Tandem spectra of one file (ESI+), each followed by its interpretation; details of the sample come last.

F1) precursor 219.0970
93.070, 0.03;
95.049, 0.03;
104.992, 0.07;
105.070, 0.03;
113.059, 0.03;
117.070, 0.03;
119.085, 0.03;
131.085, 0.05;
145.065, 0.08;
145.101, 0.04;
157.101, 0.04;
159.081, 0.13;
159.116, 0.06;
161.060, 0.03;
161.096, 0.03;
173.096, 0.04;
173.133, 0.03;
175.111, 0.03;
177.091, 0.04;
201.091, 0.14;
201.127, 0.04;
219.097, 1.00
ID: Small ions: 145.101 C11H13+, 131.085 C10H11+, 117.070 C9H9+, 113.059 C6H9O2+, 105.070 C8H9+, 93.070 C7H9+. Formula: undetermined. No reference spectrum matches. Elutes at 7.2 min.

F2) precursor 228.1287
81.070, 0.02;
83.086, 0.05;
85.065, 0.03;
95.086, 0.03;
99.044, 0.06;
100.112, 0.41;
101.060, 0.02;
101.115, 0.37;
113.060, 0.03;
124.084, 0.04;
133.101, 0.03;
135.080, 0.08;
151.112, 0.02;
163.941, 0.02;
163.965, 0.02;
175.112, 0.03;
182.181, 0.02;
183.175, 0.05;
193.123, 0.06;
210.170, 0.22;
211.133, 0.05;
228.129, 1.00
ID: Formula: undetermined. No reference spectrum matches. Elutes at 7.4 min.

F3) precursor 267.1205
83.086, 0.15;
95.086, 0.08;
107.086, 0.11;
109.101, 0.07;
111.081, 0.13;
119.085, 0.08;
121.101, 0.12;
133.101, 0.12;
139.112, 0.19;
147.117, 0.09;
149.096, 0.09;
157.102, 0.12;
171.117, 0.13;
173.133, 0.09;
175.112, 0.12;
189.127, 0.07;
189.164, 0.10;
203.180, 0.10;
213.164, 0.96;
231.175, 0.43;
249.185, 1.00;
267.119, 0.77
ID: Likely formula C12H20O5 ([M+Na]+, ion C12H20NaO5+). Some main peaks are unassigned, so the spectrum may be mixed. Elutes at 7.6 min.

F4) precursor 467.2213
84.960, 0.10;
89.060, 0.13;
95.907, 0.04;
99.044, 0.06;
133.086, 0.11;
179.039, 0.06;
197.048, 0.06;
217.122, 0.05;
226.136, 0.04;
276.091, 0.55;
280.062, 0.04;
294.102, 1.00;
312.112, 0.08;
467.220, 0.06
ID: Small ions: 133.086 C6H13O3+, 99.044 C5H7O2+, 89.060 C4H9O2+. Formula: undetermined. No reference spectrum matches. Elutes at 8.0 min.

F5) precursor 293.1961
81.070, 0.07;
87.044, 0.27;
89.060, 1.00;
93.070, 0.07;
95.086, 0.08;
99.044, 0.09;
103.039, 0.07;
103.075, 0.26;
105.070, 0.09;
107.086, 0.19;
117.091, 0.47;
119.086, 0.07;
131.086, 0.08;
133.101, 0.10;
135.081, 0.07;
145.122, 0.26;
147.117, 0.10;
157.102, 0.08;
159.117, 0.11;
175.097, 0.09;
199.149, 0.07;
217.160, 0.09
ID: Likely formula C14H28O6 ([M+H]+, ion C14H29O6+). (p = 0.84). Elutes at 8.2 min.
Peak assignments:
  m/z 81.070 C6H9+
  m/z 87.044 C4H7O2+
  m/z 89.060 C4H9O2+
  m/z 93.070 C7H9+
  m/z 95.086 C7H11+
  m/z 99.044 C5H7O2+
  m/z 103.039 C4H7O3+
  m/z 103.075 C5H11O2+
  m/z 105.070 C8H9+
  m/z 107.086 C8H11+
  m/z 117.091 C6H13O2+
  m/z 119.086 C9H11+
  m/z 131.086 C10H11+
  m/z 133.101 C10H13+
  m/z 135.081 C9H11O+
  m/z 145.122 C8H17O2+
  m/z 147.117 C11H15+
  m/z 157.102 C12H13+
  m/z 159.117 C12H15+
  m/z 175.097 C8H15O4+

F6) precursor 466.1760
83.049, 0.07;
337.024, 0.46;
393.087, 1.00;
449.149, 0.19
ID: Losses from the precursor: NH3 to 449.149. Small ions: 83.049 C5H7O+. Formula: undetermined. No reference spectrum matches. Elutes at 9.1 min.

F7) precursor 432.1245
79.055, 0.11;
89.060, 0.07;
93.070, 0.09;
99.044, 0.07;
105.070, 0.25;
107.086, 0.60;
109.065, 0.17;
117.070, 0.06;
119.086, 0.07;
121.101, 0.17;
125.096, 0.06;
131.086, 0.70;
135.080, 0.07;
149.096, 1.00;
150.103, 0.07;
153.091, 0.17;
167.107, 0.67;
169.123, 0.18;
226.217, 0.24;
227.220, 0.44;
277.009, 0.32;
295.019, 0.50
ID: Small ions: 169.123 C10H17O2+, 167.107 C10H15O2+, 153.091 C9H13O2+, 150.103 C8H12N3+, 149.096 C10H13O+, 135.080 C9H11O+, 131.086 C10H11+, 125.096 C8H13O+, 121.101 C9H13+, 119.086 C9H11+, 117.070 C9H9+, 109.065 C7H9O+, 107.086 C8H11+, 105.070 C8H9+, 99.044 C5H7O2+, 93.070 C7H9+, 89.060 C4H9O2+, 79.055 C6H7+. Formula: undetermined. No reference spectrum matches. Elutes at 9.2 min.

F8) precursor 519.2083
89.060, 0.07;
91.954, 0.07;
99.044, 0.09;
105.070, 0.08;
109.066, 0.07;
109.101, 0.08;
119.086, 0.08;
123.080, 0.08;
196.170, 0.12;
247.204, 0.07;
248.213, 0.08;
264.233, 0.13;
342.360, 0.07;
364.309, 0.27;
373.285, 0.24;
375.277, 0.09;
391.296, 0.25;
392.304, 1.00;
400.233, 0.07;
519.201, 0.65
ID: Small ions: 123.080 C8H11O+, 119.086 C9H11+, 109.101 C8H13+, 105.070 C8H9+, 99.044 C5H7O2+, 89.060 C4H9O2+. Formula: undetermined. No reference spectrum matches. Elutes at 9.7 min.

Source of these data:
Source given for the study: environmental samples
Acquired on: Q Exactive
Material: reef water dissolved organic matter
Setting: coral reef
Dataset: Moorea2021 Diel PearlJam Recharge
Keywords: Coral reefs, DOM
